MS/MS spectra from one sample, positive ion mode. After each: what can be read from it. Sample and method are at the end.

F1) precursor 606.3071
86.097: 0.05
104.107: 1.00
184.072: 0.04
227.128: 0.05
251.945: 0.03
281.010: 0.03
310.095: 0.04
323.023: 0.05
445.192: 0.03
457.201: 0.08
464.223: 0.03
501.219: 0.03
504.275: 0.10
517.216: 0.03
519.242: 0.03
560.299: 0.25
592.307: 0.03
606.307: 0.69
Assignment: Mass differences fit CH2O2 to 560.299. Small ions: 104.107 C5H14NO+, 86.097 C5H12N+.

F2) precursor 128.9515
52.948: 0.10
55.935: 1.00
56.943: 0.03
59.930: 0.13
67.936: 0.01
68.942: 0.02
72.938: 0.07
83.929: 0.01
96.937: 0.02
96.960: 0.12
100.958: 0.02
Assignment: Likely inorganic or metal-containing ion. Estimated probability 0.80.

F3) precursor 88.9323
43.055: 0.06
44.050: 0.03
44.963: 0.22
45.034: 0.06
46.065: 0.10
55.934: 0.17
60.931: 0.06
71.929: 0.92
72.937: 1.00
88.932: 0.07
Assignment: Likely inorganic or metal-containing ion. Estimated probability 0.80.

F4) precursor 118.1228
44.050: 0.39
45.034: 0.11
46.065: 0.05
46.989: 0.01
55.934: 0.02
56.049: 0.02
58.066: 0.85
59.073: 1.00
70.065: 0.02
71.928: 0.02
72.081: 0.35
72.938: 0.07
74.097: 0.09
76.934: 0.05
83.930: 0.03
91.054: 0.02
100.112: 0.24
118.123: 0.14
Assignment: [M+H]+ of C6H15NO, probably N,N-Diethylethanolamine, CCN(CC)CCO. Likely class: Organonitrogen compounds. Estimated probability 0.80.
Peak formulas, by exact mass: m/z 44.050 C2H6N+ loss of C4H10O | m/z 45.034 C2H5O+ loss of C4H11N | m/z 46.065 C2H8N+ loss of C4H8O | m/z 58.066 C3H8N+ loss of C3H8O | m/z 72.081 C4H10N+ loss of C2H6O | m/z 74.097 C4H12N+ loss of C2H4O | m/z 100.112 C6H14N+ loss of H2O | m/z 118.123 C6H16NO+ (precursor)
Structure candidates for C6H15NO [M+H]+, most likely first: N,N-Diethylethanolamine, CCN(CC)CCO (0.80) | something else (0.20)

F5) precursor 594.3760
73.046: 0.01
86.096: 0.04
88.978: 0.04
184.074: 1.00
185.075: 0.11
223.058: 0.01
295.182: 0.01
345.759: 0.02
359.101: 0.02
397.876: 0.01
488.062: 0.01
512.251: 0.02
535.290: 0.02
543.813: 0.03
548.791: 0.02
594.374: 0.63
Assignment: Tentatively the lipid PC 21:1;O (C29H56NO9P, [M+H]+). Estimated probability 0.53.
Peak formulas, by exact mass: m/z 184.074 C5H15NO4P+ | m/z 594.374 C29H57NO9P+ (precursor)

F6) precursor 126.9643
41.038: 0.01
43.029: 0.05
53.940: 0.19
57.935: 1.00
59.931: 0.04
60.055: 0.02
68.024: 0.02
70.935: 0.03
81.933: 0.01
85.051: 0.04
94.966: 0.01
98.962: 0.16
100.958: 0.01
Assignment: Likely inorganic or metal-containing ion. Estimated probability 0.80.

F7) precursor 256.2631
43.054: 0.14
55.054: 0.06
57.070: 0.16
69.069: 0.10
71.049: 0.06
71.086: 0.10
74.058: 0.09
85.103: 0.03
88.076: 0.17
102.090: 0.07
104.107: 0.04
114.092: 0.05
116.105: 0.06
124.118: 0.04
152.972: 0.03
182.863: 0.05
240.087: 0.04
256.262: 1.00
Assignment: Likely Palmitamide, CCCCCCCCCCCCCCCC(N)=O or a close isomer (C16H33NO, [M+H]+). Likely class: Fatty Acyls. Estimated probability 0.83.
Peak formulas, by exact mass: m/z 43.054 C3H7+ | m/z 55.054 C4H7+ | m/z 57.070 C4H9+ | m/z 69.069 C5H9+ | m/z 71.049 C4H7O+ | m/z 88.076 C4H10NO+ | m/z 104.107 C5H14NO+ | m/z 114.092 C6H12NO+ | m/z 256.262 C16H34NO+ (precursor)
Structure candidates for C16H33NO [M+H]+, most likely first: Palmitamide, CCCCCCCCCCCCCCCC(N)=O (0.83) | something else (0.17)

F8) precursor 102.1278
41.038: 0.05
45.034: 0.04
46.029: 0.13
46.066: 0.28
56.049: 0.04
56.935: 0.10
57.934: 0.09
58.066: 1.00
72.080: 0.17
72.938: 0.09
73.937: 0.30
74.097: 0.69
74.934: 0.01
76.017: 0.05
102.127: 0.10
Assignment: [M+H]+ of C6H15N, probably Triethylamine, CCN(CC)CC. Likely class: Organonitrogen compounds. Estimated probability 0.79.
Peak formulas, by exact mass: m/z 41.038 C3H5+ loss of C3H11N | m/z 46.066 C2H8N+ loss of C4H8 | m/z 58.066 C3H8N+ loss of C3H8 | m/z 72.080 C4H10N+ loss of C2H6 | m/z 74.097 C4H12N+ loss of C2H4 | m/z 102.127 C6H16N+ (precursor)
Structure candidates for C6H15N [M+H]+, most likely first: Triethylamine, CCN(CC)CC (0.79) | something else (0.21)

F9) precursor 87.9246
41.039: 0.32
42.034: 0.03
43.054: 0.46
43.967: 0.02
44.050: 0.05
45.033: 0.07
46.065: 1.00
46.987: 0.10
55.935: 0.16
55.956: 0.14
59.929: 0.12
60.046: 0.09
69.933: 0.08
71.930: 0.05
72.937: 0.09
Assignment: Mass differences fit CO to 59.929.

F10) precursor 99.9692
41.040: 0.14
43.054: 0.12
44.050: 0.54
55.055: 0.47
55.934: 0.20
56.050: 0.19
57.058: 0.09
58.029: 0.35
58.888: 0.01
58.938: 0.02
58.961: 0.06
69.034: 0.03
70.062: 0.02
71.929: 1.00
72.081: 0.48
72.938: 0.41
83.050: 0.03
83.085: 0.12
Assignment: No confident match or formula.

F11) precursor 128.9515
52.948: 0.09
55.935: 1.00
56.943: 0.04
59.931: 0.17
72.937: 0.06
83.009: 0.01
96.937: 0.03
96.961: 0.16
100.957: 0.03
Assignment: Likely inorganic or metal-containing ion. Estimated probability 0.80.

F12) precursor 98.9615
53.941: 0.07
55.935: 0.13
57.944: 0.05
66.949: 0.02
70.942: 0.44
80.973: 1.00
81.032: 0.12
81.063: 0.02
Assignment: Likely inorganic or metal-containing ion. Estimated probability 0.80.

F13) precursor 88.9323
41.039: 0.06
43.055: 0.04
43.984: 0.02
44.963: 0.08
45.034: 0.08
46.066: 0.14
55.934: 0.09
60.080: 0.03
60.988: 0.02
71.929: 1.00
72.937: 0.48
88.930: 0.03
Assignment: Likely inorganic or metal-containing ion. Estimated probability 0.80.

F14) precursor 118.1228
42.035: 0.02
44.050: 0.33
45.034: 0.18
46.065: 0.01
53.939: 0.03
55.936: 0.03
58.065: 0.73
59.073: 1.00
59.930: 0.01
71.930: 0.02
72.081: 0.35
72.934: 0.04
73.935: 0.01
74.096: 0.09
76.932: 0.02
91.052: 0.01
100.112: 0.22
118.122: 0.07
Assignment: [M+H]+ of C6H15NO, probably N,N-Diethylethanolamine, CCN(CC)CCO. Likely class: Organonitrogen compounds. Estimated probability 0.80.
Peak formulas, by exact mass: m/z 44.050 C2H6N+ loss of C4H10O | m/z 45.034 C2H5O+ loss of C4H11N | m/z 58.065 C3H8N+ loss of C3H8O | m/z 72.081 C4H10N+ loss of C2H6O | m/z 74.096 C4H12N+ loss of C2H4O | m/z 100.112 C6H14N+ loss of H2O | m/z 118.122 C6H16NO+ (precursor)
Structure candidates for C6H15NO [M+H]+, most likely first: N,N-Diethylethanolamine, CCN(CC)CCO (0.80) | something else (0.20)

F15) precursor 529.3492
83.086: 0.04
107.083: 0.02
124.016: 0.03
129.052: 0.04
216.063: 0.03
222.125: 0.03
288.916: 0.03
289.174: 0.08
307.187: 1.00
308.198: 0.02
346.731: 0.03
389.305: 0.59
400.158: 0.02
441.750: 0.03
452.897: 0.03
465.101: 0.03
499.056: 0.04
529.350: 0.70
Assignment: Formula candidates: C30H50NaO6+ (score 0.09, explains 64%).

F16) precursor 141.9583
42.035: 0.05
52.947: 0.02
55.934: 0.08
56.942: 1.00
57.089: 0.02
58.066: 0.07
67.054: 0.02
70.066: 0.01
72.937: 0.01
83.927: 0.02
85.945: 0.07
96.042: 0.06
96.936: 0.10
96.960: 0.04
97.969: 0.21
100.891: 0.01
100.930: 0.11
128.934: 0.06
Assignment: Likely inorganic or metal-containing ion. Estimated probability 0.80.

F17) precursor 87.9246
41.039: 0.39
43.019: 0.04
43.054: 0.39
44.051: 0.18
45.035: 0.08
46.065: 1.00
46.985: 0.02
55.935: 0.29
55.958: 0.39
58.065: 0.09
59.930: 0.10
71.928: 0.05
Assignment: No annotation.

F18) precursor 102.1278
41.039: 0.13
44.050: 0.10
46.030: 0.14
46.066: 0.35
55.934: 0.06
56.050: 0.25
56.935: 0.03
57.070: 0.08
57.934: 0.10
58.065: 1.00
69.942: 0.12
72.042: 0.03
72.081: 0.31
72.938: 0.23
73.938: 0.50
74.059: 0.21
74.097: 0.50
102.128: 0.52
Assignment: [M+H]+ of C6H15N, probably Triethylamine, CCN(CC)CC. Likely class: Organonitrogen compounds. Estimated probability 0.78.
Peak formulas, by exact mass: m/z 41.039 C3H5+ loss of C3H11N | m/z 44.050 C2H6N+ loss of C4H10 | m/z 46.066 C2H8N+ loss of C4H8 | m/z 57.070 C4H9+ loss of C2H7N | m/z 58.065 C3H8N+ loss of C3H8 | m/z 72.081 C4H10N+ loss of C2H6 | m/z 74.097 C4H12N+ loss of C2H4 | m/z 102.128 C6H16N+ (precursor)
Structure candidates for C6H15N [M+H]+, most likely first: Triethylamine, CCN(CC)CC (0.78) | something else (0.22)

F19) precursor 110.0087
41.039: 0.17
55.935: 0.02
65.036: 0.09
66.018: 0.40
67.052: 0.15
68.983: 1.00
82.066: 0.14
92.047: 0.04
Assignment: Mass differences fit CO2 to 66.018.

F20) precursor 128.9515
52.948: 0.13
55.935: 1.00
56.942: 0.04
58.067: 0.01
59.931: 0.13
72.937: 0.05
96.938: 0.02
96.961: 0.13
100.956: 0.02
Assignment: Likely inorganic or metal-containing ion. Estimated probability 0.80.

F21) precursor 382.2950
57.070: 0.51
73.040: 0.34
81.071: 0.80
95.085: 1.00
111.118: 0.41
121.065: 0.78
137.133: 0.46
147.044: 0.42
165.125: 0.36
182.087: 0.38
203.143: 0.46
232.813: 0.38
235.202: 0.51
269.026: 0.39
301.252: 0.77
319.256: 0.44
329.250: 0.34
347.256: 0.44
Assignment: Composition C22H40NO4+; not identified further.

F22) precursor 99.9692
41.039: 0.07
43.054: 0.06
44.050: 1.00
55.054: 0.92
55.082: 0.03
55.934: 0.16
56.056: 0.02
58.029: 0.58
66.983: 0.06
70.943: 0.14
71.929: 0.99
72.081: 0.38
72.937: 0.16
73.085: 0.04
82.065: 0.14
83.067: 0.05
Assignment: No annotation.

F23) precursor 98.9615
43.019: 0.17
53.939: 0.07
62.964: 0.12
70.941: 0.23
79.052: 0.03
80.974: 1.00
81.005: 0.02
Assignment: Likely inorganic or metal-containing ion. Estimated probability 0.80.

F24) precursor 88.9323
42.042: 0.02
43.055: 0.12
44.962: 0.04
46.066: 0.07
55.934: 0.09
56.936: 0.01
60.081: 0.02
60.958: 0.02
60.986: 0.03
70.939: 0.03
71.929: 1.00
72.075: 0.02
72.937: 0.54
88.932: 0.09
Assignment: Likely inorganic or metal-containing ion. Estimated probability 0.80.

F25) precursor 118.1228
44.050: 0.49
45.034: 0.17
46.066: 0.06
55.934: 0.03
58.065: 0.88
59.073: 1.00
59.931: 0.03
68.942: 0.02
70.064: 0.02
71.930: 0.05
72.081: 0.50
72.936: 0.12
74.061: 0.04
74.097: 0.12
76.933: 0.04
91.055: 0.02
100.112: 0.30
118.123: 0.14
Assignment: [M+H]+ of C6H15NO, probably N,N-Diethylethanolamine, CCN(CC)CCO. Likely class: Organonitrogen compounds. Estimated probability 0.80.
Peak formulas, by exact mass: m/z 44.050 C2H6N+ loss of C4H10O | m/z 45.034 C2H5O+ loss of C4H11N | m/z 58.065 C3H8N+ loss of C3H8O | m/z 72.081 C4H10N+ loss of C2H6O | m/z 74.097 C4H12N+ loss of C2H4O | m/z 100.112 C6H14N+ loss of H2O | m/z 118.123 C6H16NO+ (precursor)
Structure candidates for C6H15NO [M+H]+, most likely first: N,N-Diethylethanolamine, CCN(CC)CCO (0.80) | something else (0.20)

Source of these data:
Organism: Homo sapiens
Acquired on: 6545 Q-TOF LC/MS
Study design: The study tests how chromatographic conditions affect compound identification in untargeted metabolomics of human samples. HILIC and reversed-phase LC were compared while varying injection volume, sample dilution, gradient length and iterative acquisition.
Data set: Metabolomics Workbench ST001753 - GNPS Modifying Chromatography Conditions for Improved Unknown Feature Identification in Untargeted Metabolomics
Tags: GNPS
Accession: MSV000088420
